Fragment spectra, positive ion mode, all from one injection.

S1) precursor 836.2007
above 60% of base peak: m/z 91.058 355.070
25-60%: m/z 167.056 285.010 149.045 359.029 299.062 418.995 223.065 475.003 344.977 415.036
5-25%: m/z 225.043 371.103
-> Reads as siloxane background ion. Confidence 0.95. Eluted at 683 s.

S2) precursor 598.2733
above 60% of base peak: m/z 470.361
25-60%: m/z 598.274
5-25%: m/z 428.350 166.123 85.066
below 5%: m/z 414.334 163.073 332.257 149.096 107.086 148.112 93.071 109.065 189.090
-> Low-mass fragments fit 166.123 C10H16NO+, 85.066 C5H9O+. Formula: undetermined. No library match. Eluted at 625 s.

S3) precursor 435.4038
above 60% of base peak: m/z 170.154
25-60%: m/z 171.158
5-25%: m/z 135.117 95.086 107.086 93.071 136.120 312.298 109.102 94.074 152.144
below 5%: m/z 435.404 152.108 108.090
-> Low-mass fragments fit 152.144 C10H18N+, 135.117 C10H15+, 109.102 C8H13+, 107.086 C8H11+, 95.086 C7H11+, 93.071 C7H9+. Formula: undetermined. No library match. Eluted at 613 s.

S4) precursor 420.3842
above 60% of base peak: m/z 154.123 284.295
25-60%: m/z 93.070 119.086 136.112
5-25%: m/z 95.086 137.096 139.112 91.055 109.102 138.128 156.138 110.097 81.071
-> Best ion formula, uncertain: C27H50NO2+. A better scan would help confirm this. Confidence 0.83. Eluted at 638 s.
Fragment ions: m/z 81.071 C6H9+; m/z 91.055 C7H7+; m/z 93.070 C7H9+; m/z 95.086 C7H11+; m/z 109.102 C8H13+; m/z 110.097 C7H12N+; m/z 119.086 C9H11+; m/z 136.112 C9H14N+; m/z 137.096 C9H13O+; m/z 138.128 C9H16N+; m/z 139.112 C9H15O+; m/z 154.123 C9H16NO+; m/z 156.138 C9H18NO+

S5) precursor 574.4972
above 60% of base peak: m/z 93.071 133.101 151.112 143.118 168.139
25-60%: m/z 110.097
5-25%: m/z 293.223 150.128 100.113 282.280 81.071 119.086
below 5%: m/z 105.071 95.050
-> Low-mass fragments fit 151.112 C10H15O+, 150.128 C10H16N+, 133.101 C10H13+, 119.086 C9H11+, 110.097 C7H12N+, 100.113 C6H14N+, 93.071 C7H9+, 81.071 C6H9+. Tentative formulas, best first: C40H64NO+ (79% of fragment height). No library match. Eluted at 617 s.

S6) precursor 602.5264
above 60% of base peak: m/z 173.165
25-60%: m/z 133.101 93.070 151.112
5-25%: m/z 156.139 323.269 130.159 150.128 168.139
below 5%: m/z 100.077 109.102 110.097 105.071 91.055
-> Low-mass fragments fit 150.128 C10H16N+, 133.101 C10H13+, 130.159 C8H20N+, 93.070 C7H9+. Tentative formulas, best first: C37H68N3O3+ (93% of fragment height). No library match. Eluted at 626 s.

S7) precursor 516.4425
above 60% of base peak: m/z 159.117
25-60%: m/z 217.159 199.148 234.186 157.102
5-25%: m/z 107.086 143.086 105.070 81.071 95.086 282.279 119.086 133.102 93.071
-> Best ion formula, uncertain: C33H58NO3+. This ion alone may not settle the call. Confidence 0.82. Eluted at 627 s.
Fragment ions: m/z 81.071 C6H9+; m/z 93.071 C7H9+; m/z 95.086 C7H11+; m/z 105.070 C8H9+; m/z 107.086 C8H11+; m/z 119.086 C9H11+; m/z 133.102 C10H13+; m/z 143.086 C11H11+; m/z 157.102 C12H13+; m/z 159.117 C12H15+; m/z 199.148 C15H19+; m/z 217.159 C15H21O+; m/z 234.186 C15H24NO+

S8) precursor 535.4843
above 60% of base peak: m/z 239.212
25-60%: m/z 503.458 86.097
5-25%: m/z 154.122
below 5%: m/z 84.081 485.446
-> Tentative formulas, best first: C33H63N2O3+ (86% of fragment height). The first would be C33H62N2O3 as [M+H]+. Under C33H63N2O3+: assigned ions: 503.458 C32H59N2O2+, 239.212 C14H27N2O+, 154.122 C9H16NO+, 86.097 C5H12N+. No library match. Eluted at 633 s.

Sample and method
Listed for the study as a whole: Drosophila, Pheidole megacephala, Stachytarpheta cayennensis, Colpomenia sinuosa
Mass spectrometer: Q Exactive
Preparation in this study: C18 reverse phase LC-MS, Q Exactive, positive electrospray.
Extract: methanol (100%)
Method: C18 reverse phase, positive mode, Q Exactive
Latitude and longitude as deposited: 21.64 N, 158.07 W
Material: seawater dissolved organic matter
Title: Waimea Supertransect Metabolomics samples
